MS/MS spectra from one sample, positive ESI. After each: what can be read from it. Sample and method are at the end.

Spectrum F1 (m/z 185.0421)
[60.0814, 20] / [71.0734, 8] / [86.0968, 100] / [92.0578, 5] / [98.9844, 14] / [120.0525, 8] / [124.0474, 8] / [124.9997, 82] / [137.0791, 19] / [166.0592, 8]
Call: Formula: undetermined. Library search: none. Elutes at 23 s.

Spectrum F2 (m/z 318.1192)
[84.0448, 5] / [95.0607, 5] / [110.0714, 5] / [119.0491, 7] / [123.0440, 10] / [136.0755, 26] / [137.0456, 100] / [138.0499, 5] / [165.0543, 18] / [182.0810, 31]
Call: By mass alone: 84.0448 C4H6NO+. Formula: undetermined. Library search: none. Elutes at 23 s.

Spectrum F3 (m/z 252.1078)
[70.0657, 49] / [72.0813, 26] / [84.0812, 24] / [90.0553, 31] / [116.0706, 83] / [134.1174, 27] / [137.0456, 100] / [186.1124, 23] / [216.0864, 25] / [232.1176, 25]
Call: Tentative composition C10H14N5O3+. A better scan would help confirm this. (p = 0.58). Elutes at 23 s.
Ranked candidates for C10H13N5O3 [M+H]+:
Deoxyadenosine, Nc1ncnc2c1ncn2C1CC(O)C(CO)O1: 0.32
other: 0.68
Assigned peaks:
137.0456 C5H5N4O+ (loss of C5H9NO2)
116.0706 C5H10NO2+ (loss of C5H4N4O)
90.0553 C3H8NO2+ (loss of C7H6N4O)
84.0812 C5H10N+ (loss of C5H4N4O3)
72.0813 C4H10N+ (loss of C6H4N4O3)
70.0657 C4H8N+ (loss of C6H6N4O3)

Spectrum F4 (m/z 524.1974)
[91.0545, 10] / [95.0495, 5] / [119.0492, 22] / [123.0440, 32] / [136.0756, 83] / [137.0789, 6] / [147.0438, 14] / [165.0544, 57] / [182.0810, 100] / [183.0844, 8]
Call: By mass alone: 95.0495 C6H7O+, 91.0545 C7H7+. Formula: undetermined. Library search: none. Elutes at 24 s.

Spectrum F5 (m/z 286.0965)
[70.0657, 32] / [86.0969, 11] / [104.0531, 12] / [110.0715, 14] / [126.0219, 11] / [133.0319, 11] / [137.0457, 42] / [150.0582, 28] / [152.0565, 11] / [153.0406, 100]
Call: By mass alone: 86.0969 C5H12N+, 70.0657 C4H8N+. Possible markers: 70.0657 (proline immonium). Formula: undetermined. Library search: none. Elutes at 24 s.

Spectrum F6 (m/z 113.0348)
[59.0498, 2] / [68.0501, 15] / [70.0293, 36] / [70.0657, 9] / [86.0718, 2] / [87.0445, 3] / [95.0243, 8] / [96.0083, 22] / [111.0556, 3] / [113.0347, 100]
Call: [M+H]+ of C4H4N2O2; best candidate, uncertain: Uracil, O=c1cc[nH]c(=O)[nH]1. (p = 0.55). Elutes at 24 s.
Ranked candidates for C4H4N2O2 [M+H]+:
Uracil, O=c1cc[nH]c(=O)[nH]1: 0.55
other: 0.45
Assigned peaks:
113.0347 C4H5N2O2+ (precursor)
96.0083 C4H2NO2+ (loss of NH3)
95.0243 C4H3N2O+ (loss of H2O)
70.0293 C3H4NO+ (loss of HNCO)

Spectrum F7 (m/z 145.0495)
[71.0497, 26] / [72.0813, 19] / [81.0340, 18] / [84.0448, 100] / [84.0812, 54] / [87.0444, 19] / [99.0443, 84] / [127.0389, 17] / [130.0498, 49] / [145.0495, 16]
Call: Precursor loses H2O to 127.0389, CH2O2 to 99.0443, CH2O2 + H2O to 81.0340, C2H2O3 to 71.0497. By mass alone: 99.0443 C5H7O2+, 87.0444 C4H7O2+, 84.0448 C4H6NO+, 81.0340 C5H5O+, 71.0497 C4H7O+. Possible markers: 84.0448 (glutamate or glutamine fragment). Formula: undetermined. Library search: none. Elutes at 25 s.

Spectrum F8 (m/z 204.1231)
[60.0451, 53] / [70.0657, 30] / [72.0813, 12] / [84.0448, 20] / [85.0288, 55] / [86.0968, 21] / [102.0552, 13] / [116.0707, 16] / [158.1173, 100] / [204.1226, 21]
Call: Composition C9H18NO4+; not identified further. A better scan would help confirm this. (p = 0.96). Elutes at 26 s.
Assigned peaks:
204.1226 C9H18NO4+ (precursor)
158.1173 C8H16NO2+ (loss of CH2O2)
116.0707 C5H10NO2+ (loss of C4H8O2)
102.0552 C4H8NO2+ (loss of C5H10O2)
86.0968 C5H12N+ (loss of C4H6O4)
85.0288 C4H5O2+ (loss of C5H13NO2)
84.0448 C4H6NO+ (loss of C5H12O3)
72.0813 C4H10N+ (loss of C5H8O4)
70.0657 C4H8N+ (loss of C5H10O4)
60.0451 C2H6NO+ (loss of C7H12O3)

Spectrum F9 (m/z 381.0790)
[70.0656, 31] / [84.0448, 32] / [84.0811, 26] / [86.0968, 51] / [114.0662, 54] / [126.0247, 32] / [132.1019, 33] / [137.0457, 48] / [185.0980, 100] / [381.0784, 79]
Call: By mass alone: 114.0662 C4H8N3O+, 86.0968 C5H12N+, 84.0811 C5H10N+, 84.0448 C4H6NO+, 70.0656 C4H8N+. Possible markers: 86.0968 (leucine or isoleucine immonium), 84.0811 (lysine or pipecolate immonium), 84.0448 (glutamate or glutamine fragment). Formula candidates: C14H17N6O3S2+ (score 0.08, explains 95%). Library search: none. Elutes at 26 s.

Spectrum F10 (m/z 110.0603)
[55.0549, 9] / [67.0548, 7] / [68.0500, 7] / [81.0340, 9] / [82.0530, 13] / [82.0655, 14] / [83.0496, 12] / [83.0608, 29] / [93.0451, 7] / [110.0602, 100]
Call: Tentative composition C6H8NO+. (p = 0.74). Elutes at 27 s.
Assigned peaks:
110.0602 C6H8NO+ (precursor)
83.0496 C5H7O+ (loss of HCN)
82.0655 C5H8N+ (loss of CO)
81.0340 C5H5O+ (loss of CH3N)
68.0500 C4H6N+ (loss of C2H2O)
67.0548 C5H7+ (loss of HNCO)
55.0549 C4H7+ (loss of C2HNO)

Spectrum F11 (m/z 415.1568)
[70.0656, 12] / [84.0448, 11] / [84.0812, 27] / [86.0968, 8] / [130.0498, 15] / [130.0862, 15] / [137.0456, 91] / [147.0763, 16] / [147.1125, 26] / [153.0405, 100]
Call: By mass alone: 147.1125 C6H15N2O2+, 147.0763 C5H11N2O3+, 130.0498 C5H8NO3+, 86.0968 C5H12N+, 84.0812 C5H10N+, 84.0448 C4H6NO+, 70.0656 C4H8N+. Possible markers: 84.0812 (lysine or pipecolate immonium). Formula candidates: C15H23N6O8+ (score 0.18, explains 97%). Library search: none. Elutes at 27 s.

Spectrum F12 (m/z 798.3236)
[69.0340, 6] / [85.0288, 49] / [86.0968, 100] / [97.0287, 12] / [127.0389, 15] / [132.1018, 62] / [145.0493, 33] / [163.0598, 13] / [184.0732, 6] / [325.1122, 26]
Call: Tentative composition C30H56NO23+. (p = 0.72). Elutes at 28 s.
Assigned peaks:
325.1122 C12H21O10+
163.0598 C6H11O5+
145.0493 C6H9O4+
132.1018 C6H14NO2+
127.0389 C6H7O3+
97.0287 C5H5O2+
86.0968 C5H12N+
85.0288 C4H5O2+
69.0340 C4H5O+

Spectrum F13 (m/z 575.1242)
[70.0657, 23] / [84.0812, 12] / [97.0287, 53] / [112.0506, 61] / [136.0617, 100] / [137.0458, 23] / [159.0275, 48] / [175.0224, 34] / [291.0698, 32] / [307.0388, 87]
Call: By mass alone: 97.0287 C5H5O2+, 84.0812 C5H10N+, 70.0657 C4H8N+. Possible markers: 70.0657 (proline immonium). Formula: undetermined. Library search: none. Elutes at 28 s.

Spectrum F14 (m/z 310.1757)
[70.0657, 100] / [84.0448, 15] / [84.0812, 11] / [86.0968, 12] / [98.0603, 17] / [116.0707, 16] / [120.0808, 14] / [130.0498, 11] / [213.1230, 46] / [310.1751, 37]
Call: [M+H]+ of C15H23N3O4; probably Pro-Pro-Pro, O=C(O)C1CCCN1C(=O)C1CCCN1C(=O)C1CCCN1 or a near isomer. (p = 0.74). Elutes at 28 s.
Ranked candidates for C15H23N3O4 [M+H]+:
Pro-Pro-Pro, O=C(O)C1CCCN1C(=O)C1CCCN1C(=O)C1CCCN1: 0.74
other: 0.26
Assigned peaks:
310.1751 C15H24N3O4+ (precursor)
213.1230 C10H17N2O3+ (loss of C5H7NO)
130.0498 C5H8NO3+ (loss of C10H16N2O)
120.0808 C8H10N+ (loss of C7H14N2O4)
116.0707 C5H10NO2+ (loss of C10H14N2O2)
98.0603 C5H8NO+
86.0968 C5H12N+
84.0812 C5H10N+
84.0448 C4H6NO+
70.0657 C4H8N+

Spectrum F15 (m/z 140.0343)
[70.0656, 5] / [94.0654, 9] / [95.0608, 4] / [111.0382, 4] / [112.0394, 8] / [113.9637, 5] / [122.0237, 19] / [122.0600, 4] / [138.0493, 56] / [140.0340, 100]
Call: Tentative composition C6H6NO3+. The call may need more than this one scan. Elutes at 29 s.

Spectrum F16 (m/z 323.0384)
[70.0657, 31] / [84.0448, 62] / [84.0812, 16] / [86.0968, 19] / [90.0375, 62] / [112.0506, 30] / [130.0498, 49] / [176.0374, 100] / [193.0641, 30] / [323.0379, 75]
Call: By mass alone: 130.0498 C5H8NO3+, 112.0506 C4H6N3O+, 86.0968 C5H12N+, 84.0812 C5H10N+, 84.0448 C4H6NO+, 70.0657 C4H8N+. Possible markers: 86.0968 (leucine or isoleucine immonium), 84.0812 (lysine or pipecolate immonium), 84.0448 (glutamate or glutamine fragment). Formula: undetermined. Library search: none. Elutes at 29 s.

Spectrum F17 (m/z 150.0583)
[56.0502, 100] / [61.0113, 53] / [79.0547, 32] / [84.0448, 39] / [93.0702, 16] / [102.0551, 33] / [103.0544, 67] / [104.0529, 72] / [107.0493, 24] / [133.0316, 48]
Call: Likely Methionine, CSCCC(N)C(=O)O (C5H11NO2S, [M+H]+). (p = 0.83). Elutes at 29 s.
Ranked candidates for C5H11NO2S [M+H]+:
Methionine, CSCCC(N)C(=O)O: 0.83
other: 0.17
Assigned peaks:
133.0316 C5H9O2S+ (loss of NH3)
104.0529 C4H10NS+ (loss of CH2O2)
102.0551 C4H8NO2+ (loss of CH4S)
84.0448 C4H6NO+ (loss of CH6OS)
61.0113 C2H5S+ (loss of C3H7NO2)
56.0502 C3H6N+ (loss of C2H6O2S)

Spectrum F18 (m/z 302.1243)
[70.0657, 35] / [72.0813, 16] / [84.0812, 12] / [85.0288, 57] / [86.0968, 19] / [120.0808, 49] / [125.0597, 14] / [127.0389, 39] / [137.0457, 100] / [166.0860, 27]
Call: By mass alone: 120.0808 C8H10N+, 86.0968 C5H12N+, 85.0288 C4H5O2+, 84.0812 C5H10N+, 72.0813 C4H10N+, 70.0657 C4H8N+. Possible markers: 120.0808 (phenylalanine immonium), 86.0968 (leucine or isoleucine immonium), 70.0657 (proline immonium). Formula: undetermined. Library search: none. Elutes at 29 s.

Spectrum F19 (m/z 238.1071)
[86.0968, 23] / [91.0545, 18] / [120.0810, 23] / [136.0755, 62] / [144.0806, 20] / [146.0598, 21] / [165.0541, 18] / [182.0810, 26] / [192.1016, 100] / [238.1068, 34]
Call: [M+H]+ of C12H15NO4; a weak lead is 3-(4-hydroxyphenyl)-2-(propanoylamino)propanoic acid, CCC(=O)NC(Cc1ccc(O)cc1)C(=O)O or something close to it. Likely class: Carboxylic acids and derivatives. (p = 0.57). Elutes at 30 s.
Ranked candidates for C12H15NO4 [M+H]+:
3-(4-hydroxyphenyl)-2-(propanoylamino)propanoic acid, CCC(=O)NC(Cc1ccc(O)cc1)C(=O)O: 0.25
other: 0.75
Assigned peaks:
238.1068 C12H16NO4+ (precursor)
192.1016 C11H14NO2+ (loss of CH2O2)
182.0810 C9H12NO3+ (loss of C3H4O)
165.0541 C9H9O3+ (loss of C3H7NO)
146.0598 C9H8NO+ (loss of C3H8O3)
144.0806 C10H10N+ (loss of C2H6O4)
136.0755 C8H10NO+ (loss of C4H6O3)
120.0810 C8H10N+ (loss of C4H6O4)
91.0545 C7H7+ (loss of C5H9NO4)
86.0968 C5H12N+ (loss of C7H4O4)

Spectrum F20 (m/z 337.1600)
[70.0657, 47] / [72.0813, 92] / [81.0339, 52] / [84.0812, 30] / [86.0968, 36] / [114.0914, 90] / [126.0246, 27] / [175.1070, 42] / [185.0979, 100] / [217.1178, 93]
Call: Tentative composition C13H25N2O8+. The call may need more than this one scan. (p = 0.52). Elutes at 33 s.
Assigned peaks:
217.1178 C9H17N2O4+ (loss of C4H8O4)
175.1070 C7H15N2O3+ (loss of C6H10O5)
114.0914 C6H12NO+
86.0968 C5H12N+
84.0812 C5H10N+
81.0339 C5H5O+
72.0813 C4H10N+
70.0657 C4H8N+

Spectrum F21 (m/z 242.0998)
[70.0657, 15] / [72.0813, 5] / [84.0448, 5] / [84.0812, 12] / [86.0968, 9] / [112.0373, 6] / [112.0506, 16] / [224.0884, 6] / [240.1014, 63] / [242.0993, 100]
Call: Tentative composition C9H17NNaO5+. Elutes at 34 s.

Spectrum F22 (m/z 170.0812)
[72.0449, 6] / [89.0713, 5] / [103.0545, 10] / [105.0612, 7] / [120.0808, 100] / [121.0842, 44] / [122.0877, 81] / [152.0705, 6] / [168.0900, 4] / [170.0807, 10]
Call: Composition C8H12NO3+; not identified further. A better scan would help confirm this. Much of the strong signal is not assigned to this ion. Elutes at 34 s.

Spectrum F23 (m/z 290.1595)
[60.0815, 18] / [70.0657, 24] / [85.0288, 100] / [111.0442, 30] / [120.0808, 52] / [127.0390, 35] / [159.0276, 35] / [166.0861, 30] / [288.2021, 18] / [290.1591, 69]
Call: Tentatively the lipid CAR 6:1;O2 (C13H23NO6, [M+H]+). (p = 0.69). Elutes at 34 s.
Assigned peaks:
290.1591 C13H24NO6+ (precursor)
127.0390 C6H7O3+ (loss of C7H17NO3)
120.0808 C8H10N+ (loss of C5H14O6)
111.0442 C6H7O2+ (loss of C7H17NO4)
85.0288 C4H5O2+
70.0657 C4H8N+
60.0815 C3H10N+

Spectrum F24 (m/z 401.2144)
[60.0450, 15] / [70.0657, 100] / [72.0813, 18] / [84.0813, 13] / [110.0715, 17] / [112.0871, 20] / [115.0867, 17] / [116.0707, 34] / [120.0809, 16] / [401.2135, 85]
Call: Likely formula C16H28N6O6 ([M+H]+, ion C16H29N6O6+). (p = 0.87). Elutes at 34 s.
Assigned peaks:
401.2135 C16H29N6O6+ (precursor)
120.0809 C8H10N+
116.0707 C5H10NO2+
115.0867 C5H11N2O+
112.0871 C5H10N3+
110.0715 C5H8N3+
84.0813 C5H10N+
72.0813 C4H10N+
70.0657 C4H8N+
60.0450 C2H6NO+

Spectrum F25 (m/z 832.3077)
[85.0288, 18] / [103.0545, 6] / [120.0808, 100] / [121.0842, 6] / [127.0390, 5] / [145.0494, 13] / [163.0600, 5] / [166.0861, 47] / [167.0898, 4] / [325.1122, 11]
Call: Tentative composition C33H54NO23+. (p = 0.59). Elutes at 34 s.
Assigned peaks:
325.1122 C12H21O10+
166.0861 C9H12NO2+
163.0600 C6H11O5+
145.0494 C6H9O4+
127.0390 C6H7O3+
120.0808 C8H10N+
103.0545 C8H7+
85.0288 C4H5O2+

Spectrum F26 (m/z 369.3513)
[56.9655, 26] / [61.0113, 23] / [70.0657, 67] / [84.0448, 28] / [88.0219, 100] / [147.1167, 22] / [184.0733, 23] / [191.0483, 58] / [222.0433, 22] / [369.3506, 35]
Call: By mass alone: 147.1167 C11H15+, 84.0448 C4H6NO+, 70.0657 C4H8N+. Possible markers: 84.0448 (glutamate or glutamine fragment), 70.0657 (proline immonium). Formula: undetermined. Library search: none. Elutes at 35 s.

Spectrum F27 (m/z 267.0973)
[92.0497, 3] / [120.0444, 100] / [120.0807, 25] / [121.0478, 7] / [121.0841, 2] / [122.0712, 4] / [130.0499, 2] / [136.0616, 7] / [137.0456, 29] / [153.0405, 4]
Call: Likely Aminobenzoyl-glutamate, Nc1ccc(C(=O)NC(CCC(=O)O)C(=O)O)cc1 (C12H14N2O5, [M+H]+). Likely class: Carboxylic acids and derivatives. (p = 0.70). Elutes at 35 s.
Ranked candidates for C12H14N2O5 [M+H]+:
Aminobenzoyl-glutamate, Nc1ccc(C(=O)NC(CCC(=O)O)C(=O)O)cc1: 0.70
other: 0.30
Assigned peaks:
137.0456 C4H9O5+ (loss of C8H6N2)
136.0616 C4H10NO4+ (loss of C8H5NO)
120.0807 C8H10N+ (loss of C4H5NO5)
120.0444 C7H6NO+ (loss of C5H9NO4)

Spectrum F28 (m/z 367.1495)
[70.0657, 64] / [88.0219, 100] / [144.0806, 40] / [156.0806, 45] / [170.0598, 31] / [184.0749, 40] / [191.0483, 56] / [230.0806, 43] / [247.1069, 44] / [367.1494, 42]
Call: By mass alone: 156.0806 C11H10N+, 144.0806 C10H10N+, 70.0657 C4H8N+. Possible markers: 70.0657 (proline immonium). Formula: undetermined. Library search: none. Elutes at 35 s.

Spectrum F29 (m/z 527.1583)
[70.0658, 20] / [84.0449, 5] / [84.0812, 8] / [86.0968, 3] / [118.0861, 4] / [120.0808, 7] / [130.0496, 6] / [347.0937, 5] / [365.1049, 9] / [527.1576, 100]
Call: Precursor loses C6H10O5 to 365.1049. By mass alone: 130.0496 C5H8NO3+, 120.0808 C8H10N+, 118.0861 C5H12NO2+, 86.0968 C5H12N+, 84.0812 C5H10N+, 84.0449 C4H6NO+, 70.0658 C4H8N+. Possible markers: 120.0808 (phenylalanine immonium), 84.0812 (lysine or pipecolate immonium), 84.0449 (glutamate or glutamine fragment). Formula: undetermined. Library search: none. Elutes at 36 s.

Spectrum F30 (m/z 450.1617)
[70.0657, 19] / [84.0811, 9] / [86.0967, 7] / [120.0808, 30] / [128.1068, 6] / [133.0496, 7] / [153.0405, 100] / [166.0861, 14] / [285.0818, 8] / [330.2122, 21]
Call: By mass alone: 120.0808 C8H10N+, 86.0967 C5H12N+, 84.0811 C5H10N+, 70.0657 C4H8N+. Possible markers: 120.0808 (phenylalanine immonium), 70.0657 (proline immonium). Formula: undetermined. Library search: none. Elutes at 37 s.

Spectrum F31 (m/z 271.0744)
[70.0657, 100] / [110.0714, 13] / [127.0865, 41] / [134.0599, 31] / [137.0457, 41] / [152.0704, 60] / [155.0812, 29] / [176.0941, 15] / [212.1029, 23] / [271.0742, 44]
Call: By mass alone: 70.0657 C4H8N+. Possible markers: 70.0657 (proline immonium). Formula: undetermined. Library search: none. Elutes at 37 s.

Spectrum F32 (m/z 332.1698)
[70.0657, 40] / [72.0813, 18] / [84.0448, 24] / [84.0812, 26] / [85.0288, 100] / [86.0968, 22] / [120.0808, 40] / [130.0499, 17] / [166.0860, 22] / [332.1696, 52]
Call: Tentatively the lipid CAR 8:2;O3 (C15H25NO7, [M+H]+). (p = 0.55). Elutes at 37 s.
Assigned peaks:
332.1696 C15H26NO7+ (precursor)
166.0860 C9H12NO2+ (loss of C6H14O5)
130.0499 C5H8NO3+
120.0808 C8H10N+
86.0968 C5H12N+
85.0288 C4H5O2+
84.0812 C5H10N+
84.0448 C4H6NO+
72.0813 C4H10N+
70.0657 C4H8N+

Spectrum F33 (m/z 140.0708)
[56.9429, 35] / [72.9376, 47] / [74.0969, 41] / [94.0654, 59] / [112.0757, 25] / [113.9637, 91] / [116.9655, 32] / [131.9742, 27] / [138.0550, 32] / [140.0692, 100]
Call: Precursor loses CO to 112.0757, CH2O2 to 94.0654. By mass alone: 94.0654 C6H8N+, 74.0969 C4H12N+. Formula: undetermined. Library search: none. Elutes at 37 s.

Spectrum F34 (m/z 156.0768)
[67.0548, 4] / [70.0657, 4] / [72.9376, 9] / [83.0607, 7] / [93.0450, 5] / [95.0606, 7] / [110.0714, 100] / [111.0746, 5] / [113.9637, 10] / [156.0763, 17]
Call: Likely histidine, NC(Cc1c[nH]cn1)C(=O)O (C6H9N3O2, [M+H]+). Likely class: Carboxylic acids and derivatives. (p = 0.87). Elutes at 37 s.
Ranked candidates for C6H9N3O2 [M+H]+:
histidine, NC(Cc1c[nH]cn1)C(=O)O: 0.87
other: 0.13
Assigned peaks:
156.0763 C6H10N3O2+ (precursor)
110.0714 C5H8N3+ histidine immonium
95.0606 C5H7N2+ (loss of CH3NO2)
93.0450 C5H5N2+ (loss of CH5NO2)
83.0607 C4H7N2+ (loss of C2H3NO2)
70.0657 C4H8N+ (loss of C2H2N2O2)
67.0548 C5H7+ (loss of CH3N3O2)

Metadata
Species: Mus musculus
MS platform: Q Exactive Plus
Preparation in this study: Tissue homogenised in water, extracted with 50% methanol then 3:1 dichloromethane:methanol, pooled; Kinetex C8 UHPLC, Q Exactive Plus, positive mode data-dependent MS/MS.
Strain: C3H/HeJ
Time: 17 days after infection
Method: C8 column, positive mode, Q Exactive Plus
Health: acute Chagas disease
Treatment: infected, vehicle (water)
Material: liver
Dataset: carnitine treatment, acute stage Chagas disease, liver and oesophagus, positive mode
